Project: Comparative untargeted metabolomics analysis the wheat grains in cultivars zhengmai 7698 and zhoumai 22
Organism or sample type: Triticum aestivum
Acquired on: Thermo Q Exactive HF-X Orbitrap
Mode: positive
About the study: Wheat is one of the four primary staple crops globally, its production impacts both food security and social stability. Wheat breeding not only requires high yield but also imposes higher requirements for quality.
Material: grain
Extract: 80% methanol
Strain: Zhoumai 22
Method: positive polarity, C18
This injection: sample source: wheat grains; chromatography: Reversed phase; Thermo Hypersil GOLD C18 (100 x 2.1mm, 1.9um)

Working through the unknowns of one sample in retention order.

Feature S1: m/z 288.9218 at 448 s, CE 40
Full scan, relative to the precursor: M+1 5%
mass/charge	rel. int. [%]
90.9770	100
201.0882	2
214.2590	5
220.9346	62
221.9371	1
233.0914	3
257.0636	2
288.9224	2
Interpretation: Reads as inorganic or metal-containing ion. Confidence 0.80.

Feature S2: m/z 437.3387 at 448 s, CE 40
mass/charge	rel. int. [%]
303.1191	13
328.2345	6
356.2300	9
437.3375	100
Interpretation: Composition C28H46NaO2+; not identified further. This ion alone may not settle the call. The spectrum may be mixed.

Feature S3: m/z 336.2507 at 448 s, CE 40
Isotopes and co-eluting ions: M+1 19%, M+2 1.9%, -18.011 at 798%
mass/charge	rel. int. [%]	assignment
64.9779	2
81.0191	20
81.0702	2	C6H9+
94.0267	13	C3H5NNaO+
108.0418	2	C4H7NNaO+
136.0726	3
150.0887	4	C7H13NNaO+
164.1044	4	C8H15NNaO+
178.1203	2	C9H17NNaO+
192.1363	3	C10H19NNaO+
193.1445	8
207.1589	6
208.1305	3	C10H19NNaO2+
222.1464	8	C11H21NNaO2+
236.1616	5
248.1619	9	C13H23NNaO2+
250.1786	5	C13H25NNaO2+
262.1778	51	C14H25NNaO2+
263.1816	4
300.9557	5
318.2407	12	C18H33NNaO2+
336.2531	100	C18H35NNaO3+ (precursor)
Interpretation: Best ion formula, uncertain: C18H35NNaO3+. This ion alone may not settle the call. Confidence 0.78.

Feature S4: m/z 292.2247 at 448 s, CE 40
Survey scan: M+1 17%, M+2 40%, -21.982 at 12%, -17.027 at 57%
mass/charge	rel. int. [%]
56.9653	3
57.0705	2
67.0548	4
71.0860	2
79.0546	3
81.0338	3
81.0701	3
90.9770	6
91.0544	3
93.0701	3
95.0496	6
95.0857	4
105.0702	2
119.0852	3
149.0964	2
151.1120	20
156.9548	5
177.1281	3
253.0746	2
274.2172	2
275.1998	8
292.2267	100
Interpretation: Neutral losses: NH3 to 275.1998. By mass alone: 95.0857 C7H11+, 91.0544 C7H7+, 81.0701 C6H9+, 81.0338 C5H5O+, 79.0546 C6H7+, 71.0860 C5H11+, 67.0548 C5H7+, 57.0705 C4H9+. Formula candidates: C16H31NNaO2+ (68% of fragment height). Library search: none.

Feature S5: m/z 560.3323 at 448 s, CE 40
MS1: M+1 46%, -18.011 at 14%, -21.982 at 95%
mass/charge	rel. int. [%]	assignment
60.0815	6	C3H10N+
64.9782	2
67.0549	4
71.0737	3
81.0704	4
86.0970	23	C5H12N+
90.9771	32
95.0858	3
104.1073	100	C5H14NO+
109.1010	3
142.9831	2
146.9816	24	C2H5NaO4P+
161.1824	2
184.0739	10
220.9350	20
288.9226	42
300.9446	3
300.9791	3
356.9091	3
377.2647	13
501.2585	59	C23H43NaO8P+
560.3326	46	C26H52NNaO8P+ (precursor)
Interpretation: A weak lead: LPC 18:1;O, C26H52NO8P, [M+Na]+. Confidence 0.61.

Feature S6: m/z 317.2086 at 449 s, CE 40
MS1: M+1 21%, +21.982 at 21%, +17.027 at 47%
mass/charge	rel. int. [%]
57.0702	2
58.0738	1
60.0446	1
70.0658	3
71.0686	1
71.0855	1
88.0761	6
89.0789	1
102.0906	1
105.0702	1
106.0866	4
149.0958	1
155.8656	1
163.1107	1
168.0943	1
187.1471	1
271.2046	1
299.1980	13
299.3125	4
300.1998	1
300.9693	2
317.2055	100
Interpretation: Neutral losses: H2O to 299.1980. By mass alone: 106.0866 C4H12NO2+, 88.0761 C4H10NO+, 71.0855 C5H11+, 70.0658 C4H8N+, 60.0446 C2H6NO+, 57.0702 C4H9+. No formula scored well. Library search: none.

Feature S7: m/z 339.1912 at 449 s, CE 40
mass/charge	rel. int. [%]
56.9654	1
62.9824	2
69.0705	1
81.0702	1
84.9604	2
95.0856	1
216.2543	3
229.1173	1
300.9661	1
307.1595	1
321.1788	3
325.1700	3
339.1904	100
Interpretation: By mass alone: 95.0856 C7H11+, 81.0702 C6H9+, 69.0705 C5H9+. No formula scored well. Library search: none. The spectrum may be mixed.

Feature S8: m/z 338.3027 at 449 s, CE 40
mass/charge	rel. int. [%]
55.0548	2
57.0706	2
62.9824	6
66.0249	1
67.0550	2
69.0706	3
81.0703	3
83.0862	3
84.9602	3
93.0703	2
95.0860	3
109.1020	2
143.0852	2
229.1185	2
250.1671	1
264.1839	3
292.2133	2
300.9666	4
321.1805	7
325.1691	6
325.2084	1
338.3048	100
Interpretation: Composition C19H41NNaO2+; not identified further. This ion alone may not settle the call. The spectrum may be mixed.

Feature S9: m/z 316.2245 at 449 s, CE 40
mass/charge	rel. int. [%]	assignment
57.0706	12	C4H9+
60.0451	3	C2H6NO+
70.0658	19	C4H8N+
71.0861	5	C5H11+
85.1019	2	C6H13+
88.0761	29	C4H10NO+
102.0916	7	C5H12NO+
106.0865	17	C4H12NO2+
272.2964	2
298.3104	17
299.1985	5	C18H28NaO2+
316.2267	100	C18H31NNaO2+ (precursor)
Interpretation: A weak lead: FA 18:3;O amide, C18H31NO2, [M+Na]+. This ion alone may not settle the call. Confidence 0.75. The spectrum may be mixed.

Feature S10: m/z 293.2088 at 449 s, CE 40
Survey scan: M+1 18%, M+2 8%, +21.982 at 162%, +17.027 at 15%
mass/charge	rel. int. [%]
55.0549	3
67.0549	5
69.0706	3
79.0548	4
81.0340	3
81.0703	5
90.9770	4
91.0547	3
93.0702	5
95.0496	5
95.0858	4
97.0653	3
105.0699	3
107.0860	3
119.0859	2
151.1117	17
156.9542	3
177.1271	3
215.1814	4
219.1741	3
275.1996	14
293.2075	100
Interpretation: Neutral losses: H2O to 275.1996. By mass alone: 97.0653 C6H9O+, 95.0858 C7H11+, 93.0702 C7H9+, 91.0547 C7H7+, 81.0703 C6H9+, 81.0340 C5H5O+, 79.0548 C6H7+, 69.0706 C5H9+, 67.0549 C5H7+, 55.0549 C4H7+. No formula scored well. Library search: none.

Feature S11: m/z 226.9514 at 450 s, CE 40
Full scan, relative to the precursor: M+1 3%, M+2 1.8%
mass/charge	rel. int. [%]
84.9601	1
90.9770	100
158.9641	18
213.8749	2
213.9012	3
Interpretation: Reads as inorganic or metal-containing ion. Confidence 0.65.

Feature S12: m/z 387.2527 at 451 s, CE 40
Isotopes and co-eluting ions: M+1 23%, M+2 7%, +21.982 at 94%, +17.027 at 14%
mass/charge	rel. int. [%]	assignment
73.0474	8
91.0578	6
95.0860	6	C7H11+
105.0702	100	C8H9+
107.0858	6	C8H11+
131.0856	6	C10H11+
159.1171	7	C12H15+
161.1328	6	C12H17+
173.1330	8	C13H17+
211.1489	7	C16H19+
215.2638	7
281.2269	15	C21H29+
285.0099	7
309.2207	10
320.2567	7
327.2320	15	C22H31O2+
337.2079	9
341.2472	18	C23H33O2+
355.0701	12
355.2191	23
373.2256	25
387.2499	47	C24H35O4+ (precursor)
Interpretation: Best ion formula, uncertain: C24H35O4+. Confidence 0.78.

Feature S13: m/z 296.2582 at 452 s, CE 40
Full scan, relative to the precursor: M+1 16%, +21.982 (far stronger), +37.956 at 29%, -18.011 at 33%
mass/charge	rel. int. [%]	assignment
55.0186	10	C3H3O+
55.0549	13	C4H7+
57.0706	16	C4H9+
67.0548	29	C5H7+
69.0706	16	C5H9+
73.0474	17
81.0704	49	C6H9+
83.0859	10	C6H11+
93.0702	14	C7H9+
95.0858	47	C7H11+
107.0856	11	C8H11+
109.1014	28	C8H13+
121.1011	13	C9H13+
123.1168	12	C9H15+
135.1167	11	C10H15+
261.2211	12	C18H29O+
266.9993	40
279.2314	100
281.0511	11
283.0301	81
285.0446	24
296.2577	53	C18H34NO2+ (precursor)
Interpretation: Composition C18H34NO2+; not identified further. Confidence 0.99.

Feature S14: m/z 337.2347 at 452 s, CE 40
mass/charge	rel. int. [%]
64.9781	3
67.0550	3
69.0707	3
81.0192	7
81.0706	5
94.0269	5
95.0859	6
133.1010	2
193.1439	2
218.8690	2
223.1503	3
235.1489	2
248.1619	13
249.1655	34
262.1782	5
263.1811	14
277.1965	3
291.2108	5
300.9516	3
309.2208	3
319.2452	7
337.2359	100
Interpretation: Best ion formula, uncertain: C18H34NaO4+. The call may need more than this one scan. The spectrum may be mixed.

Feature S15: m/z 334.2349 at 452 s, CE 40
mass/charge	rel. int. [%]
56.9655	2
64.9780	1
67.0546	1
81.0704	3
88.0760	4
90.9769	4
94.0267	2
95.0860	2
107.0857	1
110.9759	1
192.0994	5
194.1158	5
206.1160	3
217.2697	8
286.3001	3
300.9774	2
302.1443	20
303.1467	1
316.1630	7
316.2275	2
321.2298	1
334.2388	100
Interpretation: Best ion formula, uncertain: C20H32NO3+. The spectrum may be mixed.

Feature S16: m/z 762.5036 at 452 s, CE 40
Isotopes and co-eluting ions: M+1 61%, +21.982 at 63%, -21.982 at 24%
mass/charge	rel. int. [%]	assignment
55.0550	3
67.0550	4	C5H7+
69.0704	3
81.0703	4	C6H9+
86.0968	3
95.0858	5	C7H11+
120.9663	10
124.9999	3
176.9933	3
184.0736	15
185.0772	3
195.0039	9	C3H9NaO6P+
216.0961	15
216.1217	4	C8H19NNaO4+
300.9486	4
337.2732	7	C19H38NaO3+
437.2035	4
457.1569	2
457.2322	100	C21H39NaO7P+
457.3073	3
458.2345	7
762.5041	13	C41H74NNaO8P+ (precursor)
Interpretation: [M+Na]+ of C41H74NO8P; a weak lead is LNAPE 18:2/N-18:2, CCCCCC=CCC=CCCCCCCCC(=O)NCCOP(=O)(O)OCC(O)COC(=O)CCCCCCCC=CCC=CCCCCC or something close to it. Class: Glycerophospholipids. Confidence 0.53.
Structure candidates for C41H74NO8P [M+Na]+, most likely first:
- LNAPE 18:2/N-18:2, CCCCCC=CCC=CCCCCCCCC(=O)NCCOP(=O)(O)OCC(O)COC(=O)CCCCCCCC=CCC=CCCCCC (0.53)
- other (0.47)

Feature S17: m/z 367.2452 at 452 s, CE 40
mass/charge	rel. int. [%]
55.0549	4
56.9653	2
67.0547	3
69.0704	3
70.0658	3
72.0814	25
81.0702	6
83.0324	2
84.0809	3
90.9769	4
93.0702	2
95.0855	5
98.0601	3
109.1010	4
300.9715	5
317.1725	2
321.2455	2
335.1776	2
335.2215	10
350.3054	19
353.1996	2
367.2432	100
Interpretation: By mass alone: 109.1010 C8H13+, 98.0601 C5H8NO+, 95.0855 C7H11+, 93.0702 C7H9+, 84.0809 C5H10N+, 81.0702 C6H9+, 72.0814 C4H10N+, 70.0658 C4H8N+, 69.0704 C5H9+, 67.0547 C5H7+, 55.0549 C4H7+. No formula scored well. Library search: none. The spectrum may be mixed.

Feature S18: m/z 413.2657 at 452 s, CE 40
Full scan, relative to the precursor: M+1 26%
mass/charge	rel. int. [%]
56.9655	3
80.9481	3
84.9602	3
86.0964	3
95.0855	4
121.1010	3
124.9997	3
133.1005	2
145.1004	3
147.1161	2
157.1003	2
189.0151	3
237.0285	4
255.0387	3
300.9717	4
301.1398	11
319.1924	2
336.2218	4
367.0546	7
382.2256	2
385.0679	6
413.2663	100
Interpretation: Neutral losses: CH5N to 382.2256. By mass alone: 121.1010 C9H13+, 95.0855 C7H11+, 86.0964 C5H12N+. No formula scored well. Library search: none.

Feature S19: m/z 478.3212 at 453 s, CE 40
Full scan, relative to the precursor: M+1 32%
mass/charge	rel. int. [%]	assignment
86.0969	3	C5H12N+
124.9997	1
163.0150	1
285.1384	4	C20H17N2+
297.1675	1
300.1623	1
300.9525	1
301.1704	1
329.2013	3	C23H25N2+
389.2022	1
390.1967	3
391.2076	1
405.2200	5
406.2261	1
419.2431	1
420.2541	2
434.2587	25	C30H32N3+
435.2618	3
448.2744	2	C31H34N3+
449.2823	3	C31H35N3+•
461.2851	2
478.3217	100	C33H40N3+ (precursor)
Interpretation: [M+H]+ of C33H39N3; best candidate, uncertain: CCN=C1C=CC(=C(c2ccc(N(CC)CC)cc2)c2ccc(N(CC)CC)cc2)c2ccccc21. Class: Benzene and substituted derivatives. Confidence 0.52.
Structure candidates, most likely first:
- CCN=C1C=CC(=C(c2ccc(N(CC)CC)cc2)c2ccc(N(CC)CC)cc2)c2ccccc21 as [M+H]+ (0.52)
- cascade blue, CCNc1cc(C(=C2C=CC(=[N+](CC)CC)C=C2)c2ccc(N(CC)CC)cc2)cc2ccccc12 as [M]+ (0.08)
- CCN=C1C=C(c2ccc(N(CC)CC)cc2)C(=Cc2ccc(N(CC)CC)cc2)c2ccccc21 as [M+H]+ (0.06)
- other (0.34)

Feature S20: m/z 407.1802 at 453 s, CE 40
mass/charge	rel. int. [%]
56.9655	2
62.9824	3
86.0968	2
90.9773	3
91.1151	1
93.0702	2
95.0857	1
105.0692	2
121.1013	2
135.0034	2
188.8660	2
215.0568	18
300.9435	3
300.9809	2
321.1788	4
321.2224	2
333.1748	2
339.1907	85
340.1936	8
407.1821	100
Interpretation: No formula scored well. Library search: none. The spectrum may be mixed.

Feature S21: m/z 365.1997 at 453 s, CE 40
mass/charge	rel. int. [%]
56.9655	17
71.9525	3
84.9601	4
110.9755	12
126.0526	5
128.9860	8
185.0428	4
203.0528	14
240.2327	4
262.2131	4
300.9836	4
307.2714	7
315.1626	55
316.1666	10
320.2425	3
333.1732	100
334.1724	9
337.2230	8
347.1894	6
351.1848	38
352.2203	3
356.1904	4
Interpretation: Formula candidates: C17H33O6S+ (51% of fragment height). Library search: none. The spectrum may be mixed.

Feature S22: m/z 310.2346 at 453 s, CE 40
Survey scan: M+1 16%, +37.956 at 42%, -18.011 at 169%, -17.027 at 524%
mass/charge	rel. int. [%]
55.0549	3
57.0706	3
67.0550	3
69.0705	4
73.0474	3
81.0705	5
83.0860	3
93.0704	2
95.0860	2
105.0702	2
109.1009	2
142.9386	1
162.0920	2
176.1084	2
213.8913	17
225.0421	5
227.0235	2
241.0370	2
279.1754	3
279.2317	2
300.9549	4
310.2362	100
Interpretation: By mass alone: 109.1009 C8H13+, 105.0702 C8H9+, 95.0860 C7H11+, 93.0704 C7H9+, 83.0860 C6H11+, 81.0705 C6H9+, 69.0705 C5H9+, 67.0550 C5H7+, 57.0706 C4H9+, 55.0549 C4H7+. No formula scored well. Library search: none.
